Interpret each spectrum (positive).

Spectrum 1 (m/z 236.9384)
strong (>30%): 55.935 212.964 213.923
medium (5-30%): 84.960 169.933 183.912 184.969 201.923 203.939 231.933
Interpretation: Reads as inorganic or metal-containing ion. (p = 0.80). It comes off at 2.5 min.

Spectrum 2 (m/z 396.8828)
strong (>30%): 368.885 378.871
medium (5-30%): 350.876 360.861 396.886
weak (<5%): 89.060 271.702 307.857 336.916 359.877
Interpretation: Reads as inorganic or metal-containing ion. (p = 0.80). It comes off at 2.5 min.

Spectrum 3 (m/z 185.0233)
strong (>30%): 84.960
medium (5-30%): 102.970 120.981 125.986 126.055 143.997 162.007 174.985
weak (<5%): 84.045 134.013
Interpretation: Reads as calcium adduct ion (CaC5H9N2O3+). (p = 0.93). It comes off at 2.5 min.

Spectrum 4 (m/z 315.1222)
strong (>30%): 149.060 [C9H9O2+]
medium (5-30%): 105.034 [C7H5O+] 232.928 250.937
weak (<5%): 84.960 150.064 204.935 286.934 288.892 291.897
Interpretation: Tentative composition C18H19O5+. This ion alone may not settle the call. (p = 0.70). It comes off at 2.5 min.

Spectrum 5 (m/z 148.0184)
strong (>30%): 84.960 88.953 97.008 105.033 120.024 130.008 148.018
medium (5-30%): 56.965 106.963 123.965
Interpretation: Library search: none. Formula: undetermined. Losses from the precursor: H2O to 130.008, CO to 120.024. It comes off at 2.5 min.

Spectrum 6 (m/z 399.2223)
strong (>30%): 73.029 [C3H5O2+] 89.060 [C4H9O2+] 133.085 [C6H13O3+]
medium (5-30%): 101.060 [C5H9O2+] 111.044 [C6H7O2+] 129.055 [C6H9O3+] 147.065 [C6H11O4+] 311.885 341.872 380.869
Interpretation: Ion C17H35O10+, likely [M+H]+ of C17H34O10; structure open. (p = 0.89). It comes off at 2.5 min.
Structure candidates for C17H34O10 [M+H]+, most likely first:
  O=COCCOCCOCCOCCOCCOCCOCCOCCO (in silico): 17%
  O=C(O)CCOCCOCCOCCOCCOCCOCCOCCO: 15%
  none of these: 68%

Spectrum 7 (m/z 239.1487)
strong (>30%): 84.960 89.060 [C4H9O2+] 133.086 [C6H13O3+]
medium (5-30%): 102.970 195.123 [C8H19O5+ loss of C2H4O] 198.001 216.012 216.951 234.962 239.149 [C10H23O6+ (precursor)]
Interpretation: [M+H]+ of C10H22O6, probably pentaethylene glycol, OCCOCCOCCOCCOCCO. (p = 0.87). It comes off at 2.5 min.
Structure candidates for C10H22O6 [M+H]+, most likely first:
  pentaethylene glycol, OCCOCCOCCOCCOCCO: 87%
  none of these: 13%

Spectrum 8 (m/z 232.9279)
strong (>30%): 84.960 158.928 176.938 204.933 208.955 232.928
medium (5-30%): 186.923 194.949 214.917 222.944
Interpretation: Reads as inorganic or metal-containing ion. (p = 0.80). It comes off at 2.6 min.

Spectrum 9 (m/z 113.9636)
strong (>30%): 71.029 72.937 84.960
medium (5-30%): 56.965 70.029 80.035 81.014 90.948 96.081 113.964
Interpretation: Reads as iron adduct ion (FeC2H4NO+). A better scan would help confirm this. (p = 0.95). It comes off at 2.6 min.

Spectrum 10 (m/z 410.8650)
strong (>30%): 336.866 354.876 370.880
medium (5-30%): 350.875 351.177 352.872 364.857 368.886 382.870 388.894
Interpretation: Reads as inorganic or metal-containing ion. (p = 0.80). It comes off at 2.6 min.

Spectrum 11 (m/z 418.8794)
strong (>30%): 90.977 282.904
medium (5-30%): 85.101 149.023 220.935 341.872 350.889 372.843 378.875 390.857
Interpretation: Reads as inorganic or metal-containing ion. (p = 0.80). It comes off at 2.6 min.

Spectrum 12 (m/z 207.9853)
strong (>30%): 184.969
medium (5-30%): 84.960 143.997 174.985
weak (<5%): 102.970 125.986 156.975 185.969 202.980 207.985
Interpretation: Reads as inorganic or metal-containing ion. (p = 0.80). It comes off at 2.6 min.

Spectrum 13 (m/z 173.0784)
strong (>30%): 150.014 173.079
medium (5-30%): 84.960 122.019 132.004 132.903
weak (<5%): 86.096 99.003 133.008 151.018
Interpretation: Tentative composition C6H14NaO4+. This spectrum alone may not be enough to confirm it. It comes off at 2.6 min.

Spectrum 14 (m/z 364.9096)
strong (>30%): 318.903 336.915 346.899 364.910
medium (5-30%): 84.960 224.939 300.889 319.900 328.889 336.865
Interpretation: Reads as inorganic or metal-containing ion. (p = 0.80). It comes off at 2.7 min.

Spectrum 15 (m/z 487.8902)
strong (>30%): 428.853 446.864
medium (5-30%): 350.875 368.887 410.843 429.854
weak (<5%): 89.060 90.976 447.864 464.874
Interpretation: Reads as inorganic or metal-containing ion. (p = 0.80). It comes off at 2.7 min.

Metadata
MS platform: Q Exactive
Study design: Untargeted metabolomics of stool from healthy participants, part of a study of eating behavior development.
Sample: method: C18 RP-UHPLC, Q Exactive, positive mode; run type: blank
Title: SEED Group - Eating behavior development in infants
